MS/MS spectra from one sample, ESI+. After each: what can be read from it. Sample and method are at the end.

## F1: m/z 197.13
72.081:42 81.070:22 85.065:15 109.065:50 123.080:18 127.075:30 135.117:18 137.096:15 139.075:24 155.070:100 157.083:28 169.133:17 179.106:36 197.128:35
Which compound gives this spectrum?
Small ions: 109.065 C7H9O+, 81.070 C6H9+, 72.081 C4H10N+. Retention 653 s.

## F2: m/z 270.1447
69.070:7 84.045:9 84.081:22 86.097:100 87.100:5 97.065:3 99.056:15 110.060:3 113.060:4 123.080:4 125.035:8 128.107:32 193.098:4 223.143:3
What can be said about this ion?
Small ions: 99.056 C4H7N2O+, 86.097 C5H12N+, 84.081 C5H10N+. Often a marker: 86.097 (leucine or isoleucine immonium), 84.081 (lysine or pipecolate immonium); isomers are possible. Retention 655 s.

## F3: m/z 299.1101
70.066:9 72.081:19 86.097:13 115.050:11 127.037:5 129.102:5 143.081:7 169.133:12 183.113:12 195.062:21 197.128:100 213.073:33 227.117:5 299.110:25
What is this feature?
Small ions: 115.050 C4H7N2O2+, 86.097 C5H12N+, 72.081 C4H10N+. Retention 655 s.

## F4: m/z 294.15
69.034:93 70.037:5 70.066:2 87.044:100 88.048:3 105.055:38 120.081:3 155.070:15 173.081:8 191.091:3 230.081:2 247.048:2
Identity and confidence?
Small ions: 105.055 C4H9O3+, 87.044 C4H7O2+, 69.034 C4H5O+. Retention 655 s.

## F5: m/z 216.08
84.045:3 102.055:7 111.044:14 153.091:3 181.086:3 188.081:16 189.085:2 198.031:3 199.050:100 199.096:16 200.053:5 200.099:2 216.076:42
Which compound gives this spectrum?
Small ions: 111.044 C6H7O2+, 102.055 C4H8NO2+. Retention 656 s.

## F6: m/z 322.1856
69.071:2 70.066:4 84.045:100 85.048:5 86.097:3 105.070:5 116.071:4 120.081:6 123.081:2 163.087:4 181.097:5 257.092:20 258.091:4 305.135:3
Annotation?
Small ions: 120.081 C8H10N+, 105.070 C8H9+, 84.045 C4H6NO+. Often a marker: 84.045 (glutamate or glutamine fragment); isomers are possible. Retention 656 s.

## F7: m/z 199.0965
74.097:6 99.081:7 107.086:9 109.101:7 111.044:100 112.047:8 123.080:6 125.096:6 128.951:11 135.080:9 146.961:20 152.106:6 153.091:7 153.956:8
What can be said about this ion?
Small ions: 111.044 C6H7O2+, 107.086 C8H11+, 99.081 C6H11O+. Retention 657 s.

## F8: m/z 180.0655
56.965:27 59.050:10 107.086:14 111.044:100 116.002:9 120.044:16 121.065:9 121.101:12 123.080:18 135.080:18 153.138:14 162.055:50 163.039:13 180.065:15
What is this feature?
Small ions: 121.065 C8H9O+, 111.044 C6H7O2+, 59.050 C3H7O+. Retention 658 s.

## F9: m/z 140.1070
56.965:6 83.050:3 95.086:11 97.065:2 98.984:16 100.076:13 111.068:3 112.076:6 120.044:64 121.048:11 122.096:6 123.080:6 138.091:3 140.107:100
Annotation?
Small ions: 122.096 C8H12N+, 100.076 C5H10NO+, 95.086 C7H11+. Retention 658 s.

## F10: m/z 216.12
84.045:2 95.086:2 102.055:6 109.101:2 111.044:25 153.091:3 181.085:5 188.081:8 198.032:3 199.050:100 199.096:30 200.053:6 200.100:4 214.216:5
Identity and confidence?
No confident match or formula. Retention 658 s.

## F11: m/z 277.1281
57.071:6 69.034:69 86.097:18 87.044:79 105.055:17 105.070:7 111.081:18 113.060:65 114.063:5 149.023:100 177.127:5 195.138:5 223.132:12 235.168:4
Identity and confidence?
Small ions: 113.060 C6H9O2+, 87.044 C4H7O2+, 69.034 C4H5O+. Retention 659 s.

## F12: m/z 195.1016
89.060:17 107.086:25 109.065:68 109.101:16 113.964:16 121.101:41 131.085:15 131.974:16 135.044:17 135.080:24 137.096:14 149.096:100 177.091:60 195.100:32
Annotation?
Small ions: 121.101 C9H13+, 109.065 C7H9O+, 107.086 C8H11+. Retention 660 s.

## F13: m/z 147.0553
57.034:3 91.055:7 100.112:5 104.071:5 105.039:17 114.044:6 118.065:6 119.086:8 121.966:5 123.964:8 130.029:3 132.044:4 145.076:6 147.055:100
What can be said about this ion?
Small ions: 91.055 C7H7+, 57.034 C3H5O+. Often a marker: 91.055 (benzyl or tropylium); isomers are possible. Retention 660 s.

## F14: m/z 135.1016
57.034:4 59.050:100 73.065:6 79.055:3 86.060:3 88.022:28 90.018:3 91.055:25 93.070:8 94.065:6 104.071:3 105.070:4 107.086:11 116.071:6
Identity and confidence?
Small ions: 73.065 C4H9O+, 59.050 C3H7O+. Retention 660 s.

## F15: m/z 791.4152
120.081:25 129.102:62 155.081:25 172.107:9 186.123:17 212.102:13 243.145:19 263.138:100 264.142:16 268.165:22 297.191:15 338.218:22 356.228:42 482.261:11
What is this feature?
Small ions: 120.081 C8H10N+. Often a marker: 120.081 (phenylalanine immonium); isomers are possible. Retention 661 s.

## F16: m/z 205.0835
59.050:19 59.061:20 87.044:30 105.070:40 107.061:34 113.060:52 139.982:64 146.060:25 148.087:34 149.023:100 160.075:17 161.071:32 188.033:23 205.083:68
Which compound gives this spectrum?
Small ions: 113.060 C6H9O2+, 105.070 C8H9+, 87.044 C4H7O2+. Retention 662 s.

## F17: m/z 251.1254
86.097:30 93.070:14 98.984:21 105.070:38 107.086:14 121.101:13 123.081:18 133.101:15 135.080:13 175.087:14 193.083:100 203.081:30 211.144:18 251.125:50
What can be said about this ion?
Small ions: 123.081 C8H11O+, 107.086 C8H11+, 86.097 C5H12N+. Often a marker: 86.097 (leucine or isoleucine immonium); isomers are possible. Retention 662 s.

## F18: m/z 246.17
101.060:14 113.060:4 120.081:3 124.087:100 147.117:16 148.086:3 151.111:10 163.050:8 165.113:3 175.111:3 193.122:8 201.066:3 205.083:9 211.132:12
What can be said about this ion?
Small ions: 124.087 C6H10N3+, 101.060 C5H9O2+. Retention 662 s.

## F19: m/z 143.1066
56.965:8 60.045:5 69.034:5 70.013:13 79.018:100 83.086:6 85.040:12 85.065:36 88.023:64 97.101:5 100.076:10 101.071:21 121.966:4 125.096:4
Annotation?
Small ions: 101.071 C4H9N2O+, 85.065 C5H9O+, 85.040 C3H5N2O+. Retention 663 s.

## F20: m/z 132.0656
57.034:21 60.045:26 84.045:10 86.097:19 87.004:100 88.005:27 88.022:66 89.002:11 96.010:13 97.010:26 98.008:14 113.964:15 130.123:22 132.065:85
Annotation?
Small ions: 84.045 C4H6NO+, 60.045 C2H6NO+, 57.034 C3H5O+. Retention 664 s.

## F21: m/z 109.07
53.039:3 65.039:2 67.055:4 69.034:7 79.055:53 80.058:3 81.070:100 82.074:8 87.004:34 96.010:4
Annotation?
No confident match or formula. Retention 664 s.

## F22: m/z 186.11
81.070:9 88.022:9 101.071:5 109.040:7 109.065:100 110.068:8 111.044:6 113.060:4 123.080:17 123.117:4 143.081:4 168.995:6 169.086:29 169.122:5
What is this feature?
Unknown. Retention 664 s.

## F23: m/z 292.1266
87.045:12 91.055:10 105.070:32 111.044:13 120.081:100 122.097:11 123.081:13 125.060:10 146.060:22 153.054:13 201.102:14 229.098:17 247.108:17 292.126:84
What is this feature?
Small ions: 123.081 C8H11O+, 120.081 C8H10N+, 105.070 C8H9+. Often a marker: 120.081 (phenylalanine immonium); isomers are possible. Retention 664 s.

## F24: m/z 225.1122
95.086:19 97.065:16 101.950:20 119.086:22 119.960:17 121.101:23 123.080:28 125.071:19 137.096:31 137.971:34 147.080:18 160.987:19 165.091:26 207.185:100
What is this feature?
Small ions: 121.101 C9H13+, 119.086 C9H11+, 95.086 C7H11+. Retention 664 s.

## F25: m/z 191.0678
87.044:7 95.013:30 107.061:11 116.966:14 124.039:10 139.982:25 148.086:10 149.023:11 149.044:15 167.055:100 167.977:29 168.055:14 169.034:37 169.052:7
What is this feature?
Small ions: 95.013 C5H3O2+, 87.044 C4H7O2+. Retention 664 s.

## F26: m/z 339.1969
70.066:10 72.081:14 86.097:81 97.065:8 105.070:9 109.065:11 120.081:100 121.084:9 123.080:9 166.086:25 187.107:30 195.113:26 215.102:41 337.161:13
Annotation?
Small ions: 120.081 C8H10N+, 86.097 C5H12N+, 72.081 C4H10N+. Often a marker: 120.081 (phenylalanine immonium), 86.097 (leucine or isoleucine immonium); isomers are possible. Retention 665 s.

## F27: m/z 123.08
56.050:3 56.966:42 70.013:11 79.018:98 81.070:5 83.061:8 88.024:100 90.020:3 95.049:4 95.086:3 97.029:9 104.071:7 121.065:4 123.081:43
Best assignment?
Small ions: 83.061 C4H7N2+, 79.018 C5H3O+. Retention 665 s.

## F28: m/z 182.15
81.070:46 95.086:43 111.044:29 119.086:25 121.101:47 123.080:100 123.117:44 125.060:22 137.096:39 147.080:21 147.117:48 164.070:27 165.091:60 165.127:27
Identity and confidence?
No confident match or formula. Retention 666 s.

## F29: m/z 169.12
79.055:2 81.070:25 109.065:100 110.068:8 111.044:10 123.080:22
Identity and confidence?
Small ions: 109.065 C7H9O+. Retention 666 s.

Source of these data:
Source: Nostoc punctiforme
Mass spectrometer: Q Exactive
Preparation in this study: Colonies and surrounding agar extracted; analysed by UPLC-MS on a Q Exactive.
This injection: genotype: wild type; strain: ATCC 29133 (PCC 73102); extract: colony and surrounding agar; medium: BG110 agar (no nitrogen)
Project: Nostoc punctiforme ATCC 29133
Repository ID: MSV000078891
